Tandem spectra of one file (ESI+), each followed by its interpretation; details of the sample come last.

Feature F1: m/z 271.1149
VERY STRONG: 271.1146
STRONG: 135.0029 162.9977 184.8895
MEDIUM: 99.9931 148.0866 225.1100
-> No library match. No formula scored well. Losses from the precursor: CH2O2 to 225.1100. Small ions: 148.0866 C8H10N3+. RT = 9.5 min

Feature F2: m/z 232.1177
VERY STRONG: 87.0441 [C4H7O2+]
STRONG: 172.0968 [C8H14NO3+ (loss of C2H4O2)]
WEAK: 73.0286 158.0814
-> [M+H]+ of C10H17NO5; best candidate, uncertain: 2-[acetyl(2-acetyloxyethyl)amino]ethyl acetate, CC(=O)OCCN(CCOC(C)=O)C(C)=O. Likely class: Carboxylic acids and derivatives. Estimated probability 0.52. RT = 9.5 min.
Chance of each structure for C10H17NO5 [M+H]+: 2-[acetyl(2-acetyloxyethyl)amino]ethyl acetate, CC(=O)OCCN(CCOC(C)=O)C(C)=O, p=0.52 | something else, p=0.48

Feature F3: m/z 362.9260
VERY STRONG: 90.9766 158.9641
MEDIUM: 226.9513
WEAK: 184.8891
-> Reads as salt cluster ion (C5H5O10Na6+). Estimated probability 0.94. RT = 9.3 min

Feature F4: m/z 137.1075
VERY STRONG: 137.1072 [C8H13N2+ (precursor)]
MEDIUM: 94.0651 [C6H8N+ (loss of C2H5N)] 95.0604 [C5H7N2+ (loss of C3H6)]
WEAK: 56.0500 [C3H6N+ (loss of C5H7N)] 59.9561 109.0541 109.0760 [C6H9N2+ (loss of C2H4)]
-> [M+H]+ of C8H12N2; best candidate, uncertain: betahistine, CNCCc1ccccn1. Estimated probability 0.55. RT = 9.5 min.
Chance of each structure for C8H12N2 [M+H]+: betahistine, CNCCc1ccccn1, p=0.55 | 1,2,3,4,4a,5-hexahydro-1,7-naphthyridine, C1=NC=C2NCCCC2C1, p=0.08 | something else, p=0.37

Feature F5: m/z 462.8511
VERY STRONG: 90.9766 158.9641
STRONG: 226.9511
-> Reads as salt cluster ion (C4H8O10Cl2Na6K+). Estimated probability 0.87. RT = 9.5 min

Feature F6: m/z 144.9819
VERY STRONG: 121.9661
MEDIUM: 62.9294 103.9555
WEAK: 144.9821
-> Reads as inorganic or metal-containing ion. Estimated probability 0.80. RT = 9.3 min

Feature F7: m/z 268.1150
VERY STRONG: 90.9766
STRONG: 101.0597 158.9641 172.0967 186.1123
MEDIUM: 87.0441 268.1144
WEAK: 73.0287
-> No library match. No formula scored well. Small ions: 172.0967 C8H14NO3+, 101.0597 C5H9O2+, 87.0441 C4H7O2+. RT = 9.4 min

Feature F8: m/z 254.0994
VERY STRONG: 87.0441 [C4H7O2+] 172.0967 [C8H14NO3+ (loss of C2H3NaO2)]
MEDIUM: 194.0782 [C8H13NNaO3+ (loss of C2H4O2)] 254.0993 [C10H17NNaO5+ (precursor)]
WEAK: 86.0602 173.1006 185.8890 186.1125 [C9H16NO3+ (loss of CHNaO2)]
-> [M+Na]+ of C10H17NO5; best candidate, uncertain: 2-[acetyl(2-acetyloxyethyl)amino]ethyl acetate, CC(=O)OCCN(CCOC(C)=O)C(C)=O. Likely class: Carboxylic acids and derivatives. Estimated probability 0.65. RT = 9.3 min.
Chance of each structure for C10H17NO5 [M+Na]+: 2-[acetyl(2-acetyloxyethyl)amino]ethyl acetate, CC(=O)OCCN(CCOC(C)=O)C(C)=O, p=0.65 | something else, p=0.35

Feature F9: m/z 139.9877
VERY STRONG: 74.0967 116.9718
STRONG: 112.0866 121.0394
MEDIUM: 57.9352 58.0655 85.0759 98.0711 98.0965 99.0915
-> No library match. No formula scored well. RT = 9.3 min

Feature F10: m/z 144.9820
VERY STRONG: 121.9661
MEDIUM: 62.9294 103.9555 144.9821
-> Reads as inorganic or metal-containing ion. Estimated probability 0.80. RT = 9.5 min

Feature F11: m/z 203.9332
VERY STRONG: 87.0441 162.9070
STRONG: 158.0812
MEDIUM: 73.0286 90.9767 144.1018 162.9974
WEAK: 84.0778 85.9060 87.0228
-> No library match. No formula scored well. RT = 9.3 min

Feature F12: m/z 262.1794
VERY STRONG: 262.1797 [C16H24NO2+ (precursor)]
STRONG: 58.0657 [C3H8N+]
WEAK: 56.0409
-> Ion formula C16H24NO2+; adduct and structure open. A better scan would help confirm this. Estimated probability 0.94. RT = 9.5 min.
Chance of each structure for C16H25NO3 [M+H-H2O]+: Axomadol, COc1cccc(C2(O)CC(O)CCC2CN(C)C)c1, p=0.13 | something else, p=0.87

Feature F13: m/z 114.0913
VERY STRONG: 114.0913 [C6H12NO+ (precursor)]
STRONG: 72.0810 [C4H10N+ (loss of C2H2O)]
MEDIUM: 56.0498 [C3H6N+ (loss of C3H6O)] 59.0608 69.0450 70.0654 [C4H8N+ (loss of C2H4O)] 73.0763 83.0606 96.0807 [C6H10N+ (loss of H2O)]
WEAK: 74.0966
-> Ion C6H12NO+, likely [M+H]+ of C6H11NO; structure open. Estimated probability 0.80. RT = 9.2 min.
Chance of each structure for C6H11NO [M+H]+: Caprolactam, OC1=NCCCCC1, p=0.38 | 3-iminohexan-2-one, CCCC(=N)C(C)=O, p=0.06 | something else, p=0.56

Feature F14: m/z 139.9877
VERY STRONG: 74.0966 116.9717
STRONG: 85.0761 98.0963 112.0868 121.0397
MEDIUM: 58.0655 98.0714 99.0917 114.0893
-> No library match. No formula scored well. RT = 9.5 min

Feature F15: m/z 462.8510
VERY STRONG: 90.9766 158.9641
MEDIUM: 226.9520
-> Reads as salt cluster ion (C4H8O10Cl2Na6K+). Estimated probability 0.87. RT = 9.3 min

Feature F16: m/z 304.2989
VERY STRONG: 304.2991 [C21H38N+ (precursor)]
STRONG: 80.0496 [C5H6N+]
MEDIUM: 91.0541 [C7H7+]
WEAK: 57.0704 [C4H9+] 58.0656 [C3H8N+] 71.0858 [C5H11+] 82.9450 90.9765 171.7899 212.2374 [C14H30N+ (loss of C7H8)]
-> [M]+ of C21H38N; a weak lead is Benzododecinium, CCCCCCCCCCCC[N+](C)(C)Cc1ccccc1 or something close to it. Estimated probability 0.54. RT = 9.4 min.
Chance of each structure for C21H38N [M]+: Benzododecinium, CCCCCCCCCCCC[N+](C)(C)Cc1ccccc1, p=0.54 | Cetylpyridinium, CCCCCCCCCCCCCCCC[n+]1ccccc1, p=0.06 | something else, p=0.40

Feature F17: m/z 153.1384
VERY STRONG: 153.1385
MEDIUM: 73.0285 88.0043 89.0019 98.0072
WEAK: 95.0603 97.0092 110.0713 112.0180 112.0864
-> Tentative composition C9H17N2+. A better scan would help confirm this. RT = 9.3 min

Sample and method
Organism or sample type: Mus musculus
Mass spectrometer: Q Exactive
Preparation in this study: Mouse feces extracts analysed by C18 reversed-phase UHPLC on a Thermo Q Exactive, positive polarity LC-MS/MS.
Run details: medium: normal chow diet; genotype: Fpr1 knockout; material: feces
Title: SEED - Fpr1
MassIVE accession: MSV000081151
